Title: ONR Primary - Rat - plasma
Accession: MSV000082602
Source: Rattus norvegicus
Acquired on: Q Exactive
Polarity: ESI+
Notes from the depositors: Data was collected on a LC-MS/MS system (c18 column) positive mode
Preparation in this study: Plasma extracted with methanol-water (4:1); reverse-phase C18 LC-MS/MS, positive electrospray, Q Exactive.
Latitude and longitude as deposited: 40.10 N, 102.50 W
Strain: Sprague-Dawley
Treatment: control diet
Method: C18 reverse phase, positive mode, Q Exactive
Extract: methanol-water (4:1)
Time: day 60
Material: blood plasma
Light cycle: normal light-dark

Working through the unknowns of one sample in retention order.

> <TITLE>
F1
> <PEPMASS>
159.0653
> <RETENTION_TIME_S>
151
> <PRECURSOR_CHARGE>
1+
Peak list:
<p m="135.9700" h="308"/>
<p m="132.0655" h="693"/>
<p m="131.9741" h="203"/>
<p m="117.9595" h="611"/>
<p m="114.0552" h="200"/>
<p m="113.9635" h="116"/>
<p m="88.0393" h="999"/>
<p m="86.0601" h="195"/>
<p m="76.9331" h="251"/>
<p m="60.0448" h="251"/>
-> Reads as inorganic or metal-containing ion. This scan alone may not settle the call.

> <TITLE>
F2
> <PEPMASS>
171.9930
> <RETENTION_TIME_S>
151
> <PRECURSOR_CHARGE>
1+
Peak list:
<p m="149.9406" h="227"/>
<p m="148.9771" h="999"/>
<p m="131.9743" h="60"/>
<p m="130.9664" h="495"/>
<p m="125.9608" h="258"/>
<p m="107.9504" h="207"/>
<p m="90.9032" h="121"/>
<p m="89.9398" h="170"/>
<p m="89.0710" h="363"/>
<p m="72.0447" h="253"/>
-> Reads as inorganic or metal-containing ion.

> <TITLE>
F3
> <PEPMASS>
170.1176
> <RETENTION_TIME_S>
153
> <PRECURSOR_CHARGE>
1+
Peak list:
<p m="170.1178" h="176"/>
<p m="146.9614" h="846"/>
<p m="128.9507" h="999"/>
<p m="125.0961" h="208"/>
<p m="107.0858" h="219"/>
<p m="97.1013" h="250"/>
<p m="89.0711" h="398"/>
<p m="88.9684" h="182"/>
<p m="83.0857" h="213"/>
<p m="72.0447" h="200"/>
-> The ion is C9H16NO2+. Some main peaks are unassigned, so the spectrum may be mixed.

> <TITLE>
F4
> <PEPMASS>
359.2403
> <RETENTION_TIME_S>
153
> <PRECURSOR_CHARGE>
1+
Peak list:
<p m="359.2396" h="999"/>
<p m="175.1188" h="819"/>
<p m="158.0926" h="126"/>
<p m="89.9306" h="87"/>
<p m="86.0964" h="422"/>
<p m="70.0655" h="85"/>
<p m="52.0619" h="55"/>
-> C15H31N6O4+; most likely C15H30N6O4 as [M+H]+. No structure assigned.
Peak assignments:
- m/z 70.0655 C4H8N+
- m/z 86.0964 C5H12N+
- m/z 158.0926 C6H12N3O2+
- m/z 175.1188 C6H15N4O2+
- m/z 359.2396 precursor
Ranked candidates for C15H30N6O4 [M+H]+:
- leucylalanylarginine, CC(C)CC(N)C(=O)NC(C)C(=O)NC(CCCN=C(N)N)C(=O)O: 0.16
- alanylleucylarginine, CC(C)CC(NC(=O)C(C)N)C(=O)NC(CCCN=C(N)N)C(=O)O: 0.11
- alanylisoleucylarginine, CCC(C)C(NC(=O)C(C)N)C(=O)NC(CCCN=C(N)N)C(=O)O: 0.09
- Kinetensin 1-3, CCC(C)C(N)C(=O)NC(C)C(=O)NC(CCCNC(=N)N)C(=O)O: 0.07
- none of these: 0.57

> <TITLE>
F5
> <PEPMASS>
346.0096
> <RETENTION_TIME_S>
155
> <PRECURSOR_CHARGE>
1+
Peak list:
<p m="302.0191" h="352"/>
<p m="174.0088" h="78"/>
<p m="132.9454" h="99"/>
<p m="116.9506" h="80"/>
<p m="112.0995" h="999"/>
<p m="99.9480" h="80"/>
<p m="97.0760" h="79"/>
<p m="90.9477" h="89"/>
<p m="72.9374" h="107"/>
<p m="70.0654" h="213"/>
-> Reads as iron adduct ion (FeC10H14N2O8+).

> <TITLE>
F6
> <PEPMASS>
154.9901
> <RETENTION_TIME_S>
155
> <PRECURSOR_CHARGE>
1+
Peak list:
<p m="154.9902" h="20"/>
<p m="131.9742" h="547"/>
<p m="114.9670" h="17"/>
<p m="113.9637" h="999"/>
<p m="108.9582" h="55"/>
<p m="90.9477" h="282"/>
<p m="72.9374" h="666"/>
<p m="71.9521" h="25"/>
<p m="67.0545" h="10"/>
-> Reads as inorganic or metal-containing ion.

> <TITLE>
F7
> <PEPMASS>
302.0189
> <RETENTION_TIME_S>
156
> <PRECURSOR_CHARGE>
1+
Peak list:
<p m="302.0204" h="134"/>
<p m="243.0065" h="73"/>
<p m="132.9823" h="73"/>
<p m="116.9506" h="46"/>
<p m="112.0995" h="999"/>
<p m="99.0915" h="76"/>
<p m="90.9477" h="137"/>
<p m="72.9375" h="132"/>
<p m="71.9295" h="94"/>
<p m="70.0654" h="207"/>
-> By mass alone: 99.0915 C5H11N2+, 70.0654 C4H8N+.

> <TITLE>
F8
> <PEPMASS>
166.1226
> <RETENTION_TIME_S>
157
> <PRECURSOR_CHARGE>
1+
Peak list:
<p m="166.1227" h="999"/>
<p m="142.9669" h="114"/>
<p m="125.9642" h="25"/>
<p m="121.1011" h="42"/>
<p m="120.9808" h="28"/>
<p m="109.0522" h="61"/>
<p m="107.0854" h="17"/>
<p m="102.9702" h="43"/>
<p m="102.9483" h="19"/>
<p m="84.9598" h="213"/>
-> Ion formula probably C10H16NO+.

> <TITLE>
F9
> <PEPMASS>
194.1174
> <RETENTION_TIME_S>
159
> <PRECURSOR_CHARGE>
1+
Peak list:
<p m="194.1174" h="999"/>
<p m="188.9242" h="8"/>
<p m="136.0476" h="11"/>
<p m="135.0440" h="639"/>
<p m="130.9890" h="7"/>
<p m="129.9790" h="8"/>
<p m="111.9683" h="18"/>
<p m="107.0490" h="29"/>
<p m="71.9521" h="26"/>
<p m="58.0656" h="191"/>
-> [M]+ of C11H16NO2; a weak lead is (4-carboxyphenyl)methyl-trimethylazanium, C[N+](C)(C)Cc1ccc(C(=O)O)cc1 or something close to it.
Peak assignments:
- m/z 58.0656 C3H8N+
- m/z 107.0490 C7H7O+ (loss of C4H9NO)
- m/z 135.0440 C8H7O2+ (loss of C3H9N)
- m/z 194.1174 precursor
Ranked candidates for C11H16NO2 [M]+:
- (4-carboxyphenyl)methyl-trimethylazanium, C[N+](C)(C)Cc1ccc(C(=O)O)cc1: 0.41
- (3-carboxyphenyl)methyl-trimethylazanium, C[N+](C)(C)Cc1cccc(C(=O)O)c1: 0.06
- none of these: 0.53

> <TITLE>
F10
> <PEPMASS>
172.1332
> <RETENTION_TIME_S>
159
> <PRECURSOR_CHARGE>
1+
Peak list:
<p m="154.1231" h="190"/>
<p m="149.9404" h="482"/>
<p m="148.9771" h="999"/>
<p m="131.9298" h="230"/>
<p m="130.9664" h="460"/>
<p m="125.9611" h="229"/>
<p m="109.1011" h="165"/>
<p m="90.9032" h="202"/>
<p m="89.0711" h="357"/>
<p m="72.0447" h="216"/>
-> C9H18NO2+; most likely C9H17NO2 as [M+H]+. No structure assigned. Some main peaks are unassigned, so the spectrum may be mixed.

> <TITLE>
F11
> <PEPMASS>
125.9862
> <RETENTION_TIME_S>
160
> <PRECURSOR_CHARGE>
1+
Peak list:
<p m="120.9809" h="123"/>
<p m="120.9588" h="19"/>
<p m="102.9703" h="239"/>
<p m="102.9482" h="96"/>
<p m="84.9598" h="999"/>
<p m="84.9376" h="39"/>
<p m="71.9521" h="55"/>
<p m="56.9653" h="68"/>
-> Reads as inorganic or metal-containing ion.

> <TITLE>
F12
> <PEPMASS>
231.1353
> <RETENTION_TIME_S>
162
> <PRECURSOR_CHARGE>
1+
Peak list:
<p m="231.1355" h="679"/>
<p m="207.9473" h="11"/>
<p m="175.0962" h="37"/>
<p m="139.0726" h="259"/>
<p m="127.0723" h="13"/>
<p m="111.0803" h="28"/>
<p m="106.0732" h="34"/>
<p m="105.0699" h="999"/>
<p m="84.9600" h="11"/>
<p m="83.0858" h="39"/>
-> [M+H]+ of C11H14N6; best candidate, uncertain: 2-N-[(2-methylphenyl)methyl]-1,3,5-triazine-2,4,6-triamine, Cc1ccccc1CNc1nc(N)nc(N)n1. Likely class: Benzene and substituted derivatives.
Ranked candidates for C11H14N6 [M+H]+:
- 2-N-[(2-methylphenyl)methyl]-1,3,5-triazine-2,4,6-triamine, Cc1ccccc1CNc1nc(N)nc(N)n1: 0.51
- 2-N-[(4-methylphenyl)methyl]-1,3,5-triazine-2,4,6-triamine, Cc1ccc(CNc2nc(N)nc(N)n2)cc1: 0.04
- none of these: 0.45

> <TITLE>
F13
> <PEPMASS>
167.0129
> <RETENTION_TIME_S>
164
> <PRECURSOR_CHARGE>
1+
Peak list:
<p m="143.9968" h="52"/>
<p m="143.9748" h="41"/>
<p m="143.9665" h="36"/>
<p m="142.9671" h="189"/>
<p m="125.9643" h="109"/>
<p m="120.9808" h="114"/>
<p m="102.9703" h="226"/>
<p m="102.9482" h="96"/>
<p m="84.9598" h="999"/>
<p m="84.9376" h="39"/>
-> Reads as inorganic or metal-containing ion.

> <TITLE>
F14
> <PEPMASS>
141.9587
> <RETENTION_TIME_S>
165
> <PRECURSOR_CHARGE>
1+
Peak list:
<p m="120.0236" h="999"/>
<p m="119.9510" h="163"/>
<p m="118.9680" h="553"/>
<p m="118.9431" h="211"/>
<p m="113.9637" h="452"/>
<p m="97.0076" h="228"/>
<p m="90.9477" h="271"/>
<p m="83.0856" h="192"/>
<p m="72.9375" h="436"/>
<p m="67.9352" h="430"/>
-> Reads as inorganic or metal-containing ion.

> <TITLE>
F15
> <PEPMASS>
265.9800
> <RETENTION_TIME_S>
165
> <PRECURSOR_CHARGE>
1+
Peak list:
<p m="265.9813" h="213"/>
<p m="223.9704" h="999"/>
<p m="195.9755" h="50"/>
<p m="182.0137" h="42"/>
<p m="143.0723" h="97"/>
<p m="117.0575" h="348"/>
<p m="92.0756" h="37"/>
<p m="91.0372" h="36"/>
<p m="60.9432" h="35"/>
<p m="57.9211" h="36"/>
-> C11H9BrNO2+; most likely C11H8BrNO2 as [M+H]+. No structure assigned.
Peak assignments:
- m/z 117.0575 C8H7N+•
- m/z 195.9755 C8H7BrN+ (loss of C3H2O2)
- m/z 223.9704 C9H7BrNO+ (loss of C2H2O)
- m/z 265.9813 precursor

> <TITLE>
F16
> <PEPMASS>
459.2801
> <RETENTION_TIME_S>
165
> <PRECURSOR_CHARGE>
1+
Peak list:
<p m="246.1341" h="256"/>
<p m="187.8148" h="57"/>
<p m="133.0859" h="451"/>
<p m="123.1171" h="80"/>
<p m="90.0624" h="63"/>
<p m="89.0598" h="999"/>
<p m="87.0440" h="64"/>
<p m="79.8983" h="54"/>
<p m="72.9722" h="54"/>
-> [M+H]+ of C20H42O11, probably decaethylene glycol, OCCOCCOCCOCCOCCOCCOCCOCCOCCOCCO.
Peak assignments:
- m/z 87.0440 C4H7O2+
- m/z 89.0598 C4H9O2+ (piece *CCOCCO)
- m/z 123.1171 C9H15+
- m/z 133.0859 C6H13O3+ (piece *CCOCCOCCO)
Ranked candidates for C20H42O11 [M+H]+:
- decaethylene glycol, OCCOCCOCCOCCOCCOCCOCCOCCOCCOCCO: 0.87
- none of these: 0.13

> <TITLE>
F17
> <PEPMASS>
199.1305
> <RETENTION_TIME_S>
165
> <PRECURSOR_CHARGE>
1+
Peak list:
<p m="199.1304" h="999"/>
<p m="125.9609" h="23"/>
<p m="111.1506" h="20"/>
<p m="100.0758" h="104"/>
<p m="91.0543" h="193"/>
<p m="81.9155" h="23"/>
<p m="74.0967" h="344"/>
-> By mass alone: 74.0967 C4H12N+.

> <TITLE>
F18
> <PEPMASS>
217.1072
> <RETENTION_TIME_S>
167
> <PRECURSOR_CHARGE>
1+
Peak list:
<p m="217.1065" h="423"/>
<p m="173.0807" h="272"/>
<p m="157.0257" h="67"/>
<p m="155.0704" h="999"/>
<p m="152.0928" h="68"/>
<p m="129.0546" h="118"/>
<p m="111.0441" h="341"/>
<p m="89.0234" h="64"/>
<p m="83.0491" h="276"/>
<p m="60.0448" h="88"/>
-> C10H17O5+; most likely C10H16O5 as [M+H]+. No structure assigned.
Peak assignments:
- m/z 83.0491 C5H7O+
- m/z 89.0234 C3H5O3+
- m/z 111.0441 C6H7O2+
- m/z 129.0546 C6H9O3+ (loss of C4H8O2)
- m/z 155.0704 C8H11O3+ (loss of C2H6O2)
- m/z 173.0807 C8H13O4+ (loss of C2H4O)
- m/z 217.1065 precursor
Ranked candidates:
- Lactone G (AA-DEG), O=C1CCCCC(=O)OCCOCCO1 as [M+H]+: 0.30
- bis(2-hydroxyethyl) hexanedioate, O=C(CCCCC(=O)OCCO)OCCO as [M+H-H2O]+: 0.17
- none of these: 0.53

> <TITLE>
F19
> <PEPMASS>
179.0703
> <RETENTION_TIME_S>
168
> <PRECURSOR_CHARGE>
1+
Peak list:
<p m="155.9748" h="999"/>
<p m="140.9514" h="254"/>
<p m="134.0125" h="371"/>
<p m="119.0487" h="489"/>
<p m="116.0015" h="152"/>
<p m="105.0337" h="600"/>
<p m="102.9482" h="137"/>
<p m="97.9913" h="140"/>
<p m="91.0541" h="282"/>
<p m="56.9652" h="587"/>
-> Ion formula probably C10H11O3+.

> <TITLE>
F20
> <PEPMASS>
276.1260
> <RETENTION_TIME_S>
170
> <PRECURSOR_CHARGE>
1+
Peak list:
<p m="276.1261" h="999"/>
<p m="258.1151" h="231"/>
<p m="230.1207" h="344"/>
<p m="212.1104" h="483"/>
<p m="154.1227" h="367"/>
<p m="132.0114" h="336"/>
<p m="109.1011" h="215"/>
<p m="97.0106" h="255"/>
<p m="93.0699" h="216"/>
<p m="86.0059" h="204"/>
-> [M+H]+ of C12H21NO4S; best candidate, uncertain: 2-(7-carboxyheptyl)-1,3-thiazolidine-4-carboxylic acid, O=C(O)CCCCCCCC1NC(C(=O)O)CS1. Likely class: Carboxylic acids and derivatives.
Peak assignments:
- m/z 86.0059 C3H4NS+
- m/z 93.0699 C7H9+
- m/z 97.0106 C5H5S+
- m/z 109.1011 C8H13+
- m/z 132.0114 C4H6NO2S+
- m/z 154.1227 C9H16NO+
- m/z 212.1104 C11H18NOS+ (loss of CH2O2 + H2O)
- m/z 230.1207 C11H20NO2S+ (loss of CH2O2)
- m/z 258.1151 C12H20NO3S+ (loss of H2O)
- m/z 276.1261 precursor
Ranked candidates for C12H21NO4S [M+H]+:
- 2-(7-carboxyheptyl)-1,3-thiazolidine-4-carboxylic acid, O=C(O)CCCCCCCC1NC(C(=O)O)CS1: 0.68
- none of these: 0.32

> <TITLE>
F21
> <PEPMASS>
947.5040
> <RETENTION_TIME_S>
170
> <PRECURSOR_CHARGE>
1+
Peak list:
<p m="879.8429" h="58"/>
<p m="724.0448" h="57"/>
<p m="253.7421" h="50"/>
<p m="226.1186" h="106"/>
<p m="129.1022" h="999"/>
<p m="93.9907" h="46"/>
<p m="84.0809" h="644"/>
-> By mass alone: 129.1022 C6H13N2O+, 84.0809 C5H10N+.

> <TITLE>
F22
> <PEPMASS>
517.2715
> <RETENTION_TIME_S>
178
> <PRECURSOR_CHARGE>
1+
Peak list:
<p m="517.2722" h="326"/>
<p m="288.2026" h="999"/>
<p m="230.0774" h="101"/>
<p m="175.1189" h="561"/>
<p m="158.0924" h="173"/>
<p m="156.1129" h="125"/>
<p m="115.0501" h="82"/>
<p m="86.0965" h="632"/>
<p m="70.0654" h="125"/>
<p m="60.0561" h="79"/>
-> C20H37N8O8+; most likely C20H36N8O8 as [M+H]+. No structure assigned.
Peak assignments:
- m/z 70.0654 C4H8N+
- m/z 86.0965 C5H12N+
- m/z 115.0501 C4H7N2O2+
- m/z 156.1129 C7H14N3O+
- m/z 158.0924 C6H12N3O2+
- m/z 175.1189 C6H15N4O2+
- m/z 230.0774 C8H12N3O5+
- m/z 288.2026 C12H26N5O3+
- m/z 517.2722 precursor

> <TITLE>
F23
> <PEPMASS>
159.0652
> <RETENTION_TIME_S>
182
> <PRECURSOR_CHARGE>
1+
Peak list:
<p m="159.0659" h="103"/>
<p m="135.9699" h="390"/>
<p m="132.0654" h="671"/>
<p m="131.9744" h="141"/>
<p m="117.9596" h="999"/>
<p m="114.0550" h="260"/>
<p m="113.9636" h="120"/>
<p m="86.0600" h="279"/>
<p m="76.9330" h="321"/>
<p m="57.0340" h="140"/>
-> Ion formula probably C7H11O4+. This scan alone may not settle the call. Some main peaks are unassigned, so the spectrum may be mixed.

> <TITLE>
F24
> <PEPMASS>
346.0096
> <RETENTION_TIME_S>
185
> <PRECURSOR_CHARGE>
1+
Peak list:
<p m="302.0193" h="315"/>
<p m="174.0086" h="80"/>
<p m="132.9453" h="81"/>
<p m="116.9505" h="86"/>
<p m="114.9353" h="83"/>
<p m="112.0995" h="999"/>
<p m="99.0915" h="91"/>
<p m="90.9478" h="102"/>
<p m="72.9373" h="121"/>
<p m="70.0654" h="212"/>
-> Reads as iron adduct ion (FeC10H14N2O8+).

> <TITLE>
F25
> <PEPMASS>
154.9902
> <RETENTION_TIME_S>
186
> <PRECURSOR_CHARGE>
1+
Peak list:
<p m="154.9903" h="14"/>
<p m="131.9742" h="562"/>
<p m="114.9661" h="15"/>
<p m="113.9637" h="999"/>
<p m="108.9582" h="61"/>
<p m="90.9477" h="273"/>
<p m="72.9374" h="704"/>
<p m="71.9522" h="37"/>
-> Reads as inorganic or metal-containing ion.

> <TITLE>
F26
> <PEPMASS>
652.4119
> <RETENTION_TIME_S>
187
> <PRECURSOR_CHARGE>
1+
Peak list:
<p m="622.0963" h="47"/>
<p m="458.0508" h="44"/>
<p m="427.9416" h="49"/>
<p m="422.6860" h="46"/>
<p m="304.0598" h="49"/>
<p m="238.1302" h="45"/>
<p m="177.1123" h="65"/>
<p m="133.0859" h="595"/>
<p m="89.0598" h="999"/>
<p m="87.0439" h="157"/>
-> [M+NH4]+ of C28H58O15, probably HO-PEG14-OH, OCCOCCOCCOCCOCCOCCOCCOCCOCCOCCOCCOCCOCCOCCO.
Peak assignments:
- m/z 87.0439 C4H7O2+
- m/z 89.0598 C4H9O2+ (piece *CCOCCO)
- m/z 133.0859 C6H13O3+ (piece *CCOCCOCCO)
- m/z 177.1123 C8H17O4+ (piece *CCOCCOCCOCCO)
Ranked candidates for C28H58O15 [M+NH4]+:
- HO-PEG14-OH, OCCOCCOCCOCCOCCOCCOCCOCCOCCOCCOCCOCCOCCOCCO: 0.84
- none of these: 0.16

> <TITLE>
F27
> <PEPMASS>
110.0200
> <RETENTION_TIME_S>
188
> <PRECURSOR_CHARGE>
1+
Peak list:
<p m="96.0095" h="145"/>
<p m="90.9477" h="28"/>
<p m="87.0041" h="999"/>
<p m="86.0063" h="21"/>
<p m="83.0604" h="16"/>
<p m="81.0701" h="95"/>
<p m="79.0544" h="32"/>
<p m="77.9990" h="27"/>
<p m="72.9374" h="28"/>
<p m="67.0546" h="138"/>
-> Reads as magnesium adduct ion (MgC2H4N3O+). This scan alone may not settle the call.

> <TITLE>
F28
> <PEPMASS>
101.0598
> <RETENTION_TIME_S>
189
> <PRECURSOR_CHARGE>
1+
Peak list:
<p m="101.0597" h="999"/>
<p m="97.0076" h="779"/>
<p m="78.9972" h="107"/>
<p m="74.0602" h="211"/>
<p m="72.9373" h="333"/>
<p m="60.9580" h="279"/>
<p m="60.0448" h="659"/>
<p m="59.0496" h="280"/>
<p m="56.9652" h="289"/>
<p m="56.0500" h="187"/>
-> Ion formula probably C5H9O2+. This spectrum alone may not be enough to confirm it. Some main peaks are unassigned, so the spectrum may be mixed.

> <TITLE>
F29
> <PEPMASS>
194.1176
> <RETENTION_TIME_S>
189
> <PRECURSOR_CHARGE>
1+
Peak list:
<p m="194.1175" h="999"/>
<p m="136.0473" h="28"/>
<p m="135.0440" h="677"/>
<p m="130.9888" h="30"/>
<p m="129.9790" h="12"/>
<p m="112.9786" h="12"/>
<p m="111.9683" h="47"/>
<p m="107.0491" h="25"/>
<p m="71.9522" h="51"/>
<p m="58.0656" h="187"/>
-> [M]+ of C11H16NO2; a weak lead is (4-carboxyphenyl)methyl-trimethylazanium, C[N+](C)(C)Cc1ccc(C(=O)O)cc1 or something close to it.
Peak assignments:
- m/z 58.0656 C3H8N+
- m/z 135.0440 C8H7O2+ (loss of C3H9N)
- m/z 194.1175 precursor
Ranked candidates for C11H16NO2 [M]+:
- (4-carboxyphenyl)methyl-trimethylazanium, C[N+](C)(C)Cc1ccc(C(=O)O)cc1: 0.41
- (3-carboxyphenyl)methyl-trimethylazanium, C[N+](C)(C)Cc1cccc(C(=O)O)c1: 0.06
- none of these: 0.53

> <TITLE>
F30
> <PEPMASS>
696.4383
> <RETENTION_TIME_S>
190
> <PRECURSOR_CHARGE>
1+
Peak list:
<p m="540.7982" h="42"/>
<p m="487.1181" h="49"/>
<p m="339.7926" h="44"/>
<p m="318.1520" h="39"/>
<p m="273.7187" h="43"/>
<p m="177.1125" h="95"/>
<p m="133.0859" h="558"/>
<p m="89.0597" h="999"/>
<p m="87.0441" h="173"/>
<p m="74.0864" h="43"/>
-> [M+NH4]+ of C30H62O16, probably HO-PEG15-OH, OCCOCCOCCOCCOCCOCCOCCOCCOCCOCCOCCOCCOCCOCCOCCO.
Peak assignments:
- m/z 87.0441 C4H7O2+
- m/z 89.0597 C4H9O2+ (piece *CCOCCO)
- m/z 133.0859 C6H13O3+ (piece *CCOCCOCCO)
- m/z 177.1125 C8H17O4+ (piece *CCOCCOCCOCCO)
Ranked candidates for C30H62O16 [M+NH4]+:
- HO-PEG15-OH, OCCOCCOCCOCCOCCOCCOCCOCCOCCOCCOCCOCCOCCOCCOCCO: 0.88
- none of these: 0.12

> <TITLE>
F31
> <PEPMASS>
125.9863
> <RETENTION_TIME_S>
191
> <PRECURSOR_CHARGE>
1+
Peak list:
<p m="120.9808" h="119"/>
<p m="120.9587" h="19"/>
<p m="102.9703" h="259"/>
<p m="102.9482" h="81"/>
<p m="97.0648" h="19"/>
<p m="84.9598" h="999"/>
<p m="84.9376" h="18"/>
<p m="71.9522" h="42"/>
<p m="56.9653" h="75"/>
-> Reads as inorganic or metal-containing ion.

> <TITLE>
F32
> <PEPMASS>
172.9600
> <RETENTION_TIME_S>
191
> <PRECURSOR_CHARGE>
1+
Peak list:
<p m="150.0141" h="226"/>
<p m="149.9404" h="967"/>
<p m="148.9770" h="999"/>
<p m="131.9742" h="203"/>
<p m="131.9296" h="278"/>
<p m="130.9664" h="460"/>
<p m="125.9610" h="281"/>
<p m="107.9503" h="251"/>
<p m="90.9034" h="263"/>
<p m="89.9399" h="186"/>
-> Reads as inorganic or metal-containing ion.

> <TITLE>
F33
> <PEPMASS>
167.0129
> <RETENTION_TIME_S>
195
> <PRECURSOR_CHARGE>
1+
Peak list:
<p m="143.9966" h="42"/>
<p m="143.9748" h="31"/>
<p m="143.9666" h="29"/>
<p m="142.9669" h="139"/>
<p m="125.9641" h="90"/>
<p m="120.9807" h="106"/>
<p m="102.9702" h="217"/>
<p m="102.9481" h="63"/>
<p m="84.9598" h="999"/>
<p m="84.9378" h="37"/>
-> Reads as inorganic or metal-containing ion.

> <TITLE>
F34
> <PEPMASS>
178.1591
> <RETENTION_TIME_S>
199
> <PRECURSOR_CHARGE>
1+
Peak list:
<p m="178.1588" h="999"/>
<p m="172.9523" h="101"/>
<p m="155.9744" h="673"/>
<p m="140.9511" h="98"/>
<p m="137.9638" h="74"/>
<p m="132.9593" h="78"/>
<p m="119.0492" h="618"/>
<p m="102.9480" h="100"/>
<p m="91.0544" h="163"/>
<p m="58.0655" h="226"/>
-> Ion formula probably C12H20N+. This spectrum alone may not be enough to confirm it.
